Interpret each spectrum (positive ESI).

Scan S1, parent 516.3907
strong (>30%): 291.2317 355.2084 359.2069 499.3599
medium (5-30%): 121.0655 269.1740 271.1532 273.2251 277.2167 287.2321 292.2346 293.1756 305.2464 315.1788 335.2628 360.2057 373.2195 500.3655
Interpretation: Tentative composition C28H54NO7+. Eluted at 27.0 min.
Fragment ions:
- m/z 121.0655 C8H9O+
- m/z 269.1740 C15H25O4+
- m/z 271.1532 C14H23O5+
- m/z 277.2167 C18H29O2+
- m/z 315.1788 C16H27O6+
- m/z 359.2069 C18H31O7+ loss of C10H23N
- m/z 373.2195 C19H33O7+ loss of C9H21N
- m/z 499.3599 C28H51O7+ loss of NH3

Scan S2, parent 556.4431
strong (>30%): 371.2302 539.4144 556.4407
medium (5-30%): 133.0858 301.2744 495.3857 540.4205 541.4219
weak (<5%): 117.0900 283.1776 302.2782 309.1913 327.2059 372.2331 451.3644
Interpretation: [M+NH4]+ of C28H58O9; a weak lead is Octaethylene glycol monododecyl ether, CCCCCCCCCCCCOCCOCCOCCOCCOCCOCCOCCOCCO or something close to it. Likely class: Organooxygen compounds. Eluted at 27.1 min.
Fragment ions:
- m/z 133.0858 C6H13O3+
- m/z 301.2744 C18H37O3+
- m/z 495.3857 C26H55O8+ loss of C2H7NO
- m/z 539.4144 C28H59O9+ loss of NH3
- m/z 556.4407 C28H62NO9+ (precursor)
Chance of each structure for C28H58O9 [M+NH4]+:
- Octaethylene glycol monododecyl ether, CCCCCCCCCCCCOCCOCCOCCOCCOCCOCCOCCOCCO (0.69)
- not listed (0.31)

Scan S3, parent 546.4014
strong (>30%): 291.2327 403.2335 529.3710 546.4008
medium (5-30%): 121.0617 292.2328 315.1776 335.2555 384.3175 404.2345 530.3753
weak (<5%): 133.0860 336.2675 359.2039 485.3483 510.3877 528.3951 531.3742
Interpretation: Ion C29H56NO8+, likely [M+NH4]+ of C29H52O8; structure open. Eluted at 25.6 min.
Fragment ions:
- m/z 291.2327 C19H31O2+
- m/z 315.1776 C16H27O6+
- m/z 403.2335 C20H35O8+ loss of C9H21N
- m/z 485.3483 C27H49O7+ loss of C2H7NO
- m/z 529.3710 C29H53O8+ loss of NH3
- m/z 546.4008 C29H56NO8+ (precursor)
Chance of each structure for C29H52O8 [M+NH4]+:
- CCCCCCC(C)(C)c1ccc(OCCOCCOCCOCCOCCOCCOCCO)cc1 (0.08)
- CCCCCCCCCc1ccc(OCCOCCOCCOCCOCCOCCOCCO)cc1 (0.05)
- not listed (0.87)

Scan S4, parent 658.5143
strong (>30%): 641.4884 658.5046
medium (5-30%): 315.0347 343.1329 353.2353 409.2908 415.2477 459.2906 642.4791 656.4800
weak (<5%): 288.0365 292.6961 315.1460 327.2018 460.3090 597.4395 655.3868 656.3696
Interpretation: Tentative composition C33H72NO11+. The call may need more than this one scan. Eluted at 26.5 min.

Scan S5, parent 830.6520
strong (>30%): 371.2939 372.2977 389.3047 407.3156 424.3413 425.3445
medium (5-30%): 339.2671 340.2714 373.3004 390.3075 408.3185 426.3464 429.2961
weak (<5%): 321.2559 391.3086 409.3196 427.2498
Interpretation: Tentative composition C50H88NO8+. Another ion of the same compound would help confirm this. Eluted at 25.4 min.
Fragment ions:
- m/z 321.2559 C24H33+
- m/z 339.2671 C24H35O+
- m/z 371.2939 C25H39O2+
- m/z 389.3047 C25H41O3+
- m/z 407.3156 C25H43O4+
- m/z 424.3413 C25H46NO4+
- m/z 429.2961 C27H41O4+

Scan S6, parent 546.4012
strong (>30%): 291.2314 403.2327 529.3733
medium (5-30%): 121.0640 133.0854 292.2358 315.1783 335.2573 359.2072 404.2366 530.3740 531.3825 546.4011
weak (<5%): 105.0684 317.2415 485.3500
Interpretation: Ion C29H56NO8+, likely [M+NH4]+ of C29H52O8; structure open. Likely class: Benzene and substituted derivatives. Eluted at 25.8 min.
Fragment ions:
- m/z 105.0684 C8H9+
- m/z 121.0640 C8H9O+
- m/z 291.2314 C19H31O2+
- m/z 315.1783 C16H27O6+
- m/z 359.2072 C18H31O7+ loss of C11H25NO
- m/z 403.2327 C20H35O8+ loss of C9H21N
- m/z 529.3733 C29H53O8+ loss of NH3
- m/z 546.4011 C29H56NO8+ (precursor)
Chance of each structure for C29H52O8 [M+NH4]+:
- CCCCCCC(C)(C)c1ccc(OCCOCCOCCOCCOCCOCCOCCO)cc1 (0.08)
- CCCCCCCCCc1ccc(OCCOCCOCCOCCOCCOCCOCCO)cc1 (0.05)
- not listed (0.87)

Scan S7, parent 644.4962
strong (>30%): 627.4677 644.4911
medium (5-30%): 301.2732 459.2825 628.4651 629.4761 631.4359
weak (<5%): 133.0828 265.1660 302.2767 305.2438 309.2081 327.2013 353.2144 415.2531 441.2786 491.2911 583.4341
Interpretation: Tentative composition C32H70NO11+. Eluted at 26.8 min.
Fragment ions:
- m/z 301.2732 C18H37O3+
- m/z 305.2438 C20H33O2+
- m/z 353.2144 C16H33O8+
- m/z 415.2531 C18H39O10+
- m/z 459.2825 C20H43O11+ loss of C12H27N
- m/z 583.4341 C30H63O10+ loss of C2H7NO
- m/z 627.4677 C32H67O11+ loss of NH3
- m/z 628.4651 C31H66NO11+ loss of CH4
- m/z 644.4911 C32H70NO11+ (precursor)

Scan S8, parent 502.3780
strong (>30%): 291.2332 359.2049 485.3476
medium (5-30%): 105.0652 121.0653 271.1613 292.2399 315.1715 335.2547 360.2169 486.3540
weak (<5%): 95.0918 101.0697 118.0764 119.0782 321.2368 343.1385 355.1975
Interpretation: Ion C27H52NO7+, likely [M+NH4]+ of C27H48O7; structure open. Eluted at 25.6 min.
Fragment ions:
- m/z 121.0653 C8H9O+
- m/z 359.2049 C18H31O7+ loss of C9H21N
- m/z 485.3476 C27H49O7+ loss of NH3
Chance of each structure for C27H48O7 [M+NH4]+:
- CCCCCCC(C)(C)c1ccc(OCCOCCOCCOCCOCCOCCO)cc1 (0.16)
- CCCCCCCCCc1ccc(OCCOCCOCCOCCOCCOCCO)cc1 (0.04)
- not listed (0.80)

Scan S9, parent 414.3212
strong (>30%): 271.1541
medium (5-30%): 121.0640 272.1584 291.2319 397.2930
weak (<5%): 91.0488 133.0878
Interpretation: [M+NH4]+ of C23H40O5; a weak lead is CCCCCCC(C)(C)c1ccc(OCCOCCOCCOCCO)cc1 or something close to it. Eluted at 26.0 min.
Fragment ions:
- m/z 121.0640 C8H9O+
- m/z 271.1541 C14H23O5+ loss of C9H21N
- m/z 397.2930 C23H41O5+ loss of NH3
Chance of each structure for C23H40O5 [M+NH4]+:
- CCCCCCC(C)(C)c1ccc(OCCOCCOCCOCCO)cc1 (0.41)
- not listed (0.59)

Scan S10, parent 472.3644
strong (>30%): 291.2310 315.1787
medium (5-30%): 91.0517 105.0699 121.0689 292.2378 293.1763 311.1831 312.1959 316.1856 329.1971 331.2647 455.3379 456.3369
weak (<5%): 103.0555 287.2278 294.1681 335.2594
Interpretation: Ion C26H50NO6+, likely [M+NH4]+ of C26H46O6; structure open. Some main peaks are unassigned, so the spectrum may be mixed. Eluted at 27.1 min.

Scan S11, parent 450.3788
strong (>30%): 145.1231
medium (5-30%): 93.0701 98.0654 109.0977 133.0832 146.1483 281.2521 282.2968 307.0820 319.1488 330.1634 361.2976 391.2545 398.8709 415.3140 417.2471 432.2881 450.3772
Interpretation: By mass alone: 145.1231 C8H17O2+, 93.0701 C7H9+. No formula scored well. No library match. Eluted at 27.0 min.

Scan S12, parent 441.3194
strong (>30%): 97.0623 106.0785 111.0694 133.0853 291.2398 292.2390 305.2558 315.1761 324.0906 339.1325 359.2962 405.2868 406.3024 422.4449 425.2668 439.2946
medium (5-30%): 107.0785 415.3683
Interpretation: Tentative composition C25H45O6+. Another ion of the same compound would help confirm this. Some main peaks are unassigned, so the spectrum may be mixed. Eluted at 26.0 min.

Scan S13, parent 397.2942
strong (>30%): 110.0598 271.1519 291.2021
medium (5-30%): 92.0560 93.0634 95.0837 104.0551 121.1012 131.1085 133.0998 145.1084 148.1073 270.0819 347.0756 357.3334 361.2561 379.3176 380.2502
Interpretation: Composition C23H41O5+; not identified further. Another ion of the same compound would help confirm this. Eluted at 26.0 min.

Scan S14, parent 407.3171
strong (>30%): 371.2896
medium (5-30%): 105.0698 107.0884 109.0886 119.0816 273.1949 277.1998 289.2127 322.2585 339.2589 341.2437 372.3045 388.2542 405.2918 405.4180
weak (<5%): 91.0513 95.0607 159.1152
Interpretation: Ion C25H43O4+, likely [M+H]+ of C25H42O4; structure open. This scan alone may not settle the call. Eluted at 25.4 min.
Fragment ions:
- m/z 105.0698 C8H9+
- m/z 159.1152 C12H15+
- m/z 289.2127 C19H29O2+ loss of C6H14O2
- m/z 341.2437 C23H33O2+ loss of C2H10O2
- m/z 371.2896 C25H39O2+ loss of 2 H2O
Chance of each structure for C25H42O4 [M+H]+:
- COC(=O)CCC(C)C1CCC2C3C(O)CC4CC(O)CCC4(C)C3CCC12C (0.10)
- Methyl Deoxycholate, COC(=O)CCC(C)C1CCC2C3CCC4CC(O)CCC4(C)C3CC(O)C12C (0.10)
- COC(=O)CCC(C)C1CCC2C3CC(O)C4CC(O)CCC4(C)C3CCC12C (0.04)
- COC(=O)CCC(C)C1CCC2C3CCC4CC(O)CC(O)C4(C)C3CCC12C (0.03)
- not listed (0.73)

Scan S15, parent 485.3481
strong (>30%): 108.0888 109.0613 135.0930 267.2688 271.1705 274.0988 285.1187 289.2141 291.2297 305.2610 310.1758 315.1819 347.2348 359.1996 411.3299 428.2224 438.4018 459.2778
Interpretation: Composition C27H49O7+; not identified further. Another ion of the same compound would help confirm this. Some main peaks are unassigned, so the spectrum may be mixed. Eluted at 25.9 min.

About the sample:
Species: Bacteria (unidentified marine isolate)
MS platform: micrOTOF-Q II
Method: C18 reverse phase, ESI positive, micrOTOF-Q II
Material: bacterial culture extract
Insecticidal activity class: B
Medium: A1 liquid medium
Extract: ethyl acetate
Data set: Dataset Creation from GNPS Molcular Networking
Keywords: Marine, Bacteria
